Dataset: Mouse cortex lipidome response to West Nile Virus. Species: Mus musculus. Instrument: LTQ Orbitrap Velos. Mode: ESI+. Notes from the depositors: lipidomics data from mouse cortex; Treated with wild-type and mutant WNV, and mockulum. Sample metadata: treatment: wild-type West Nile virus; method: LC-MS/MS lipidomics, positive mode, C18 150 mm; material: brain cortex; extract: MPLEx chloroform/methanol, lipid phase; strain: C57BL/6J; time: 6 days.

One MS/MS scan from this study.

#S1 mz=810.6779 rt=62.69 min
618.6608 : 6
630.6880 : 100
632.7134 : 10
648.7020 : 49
Ion C48H92NO8+, likely [M+H]+ of C48H91NO8; structure open. A better scan would help confirm this. Estimated probability 0.93.
Peak formulas, by exact mass: 630.6880 C44H88N+ | 648.7020 C44H90NO+
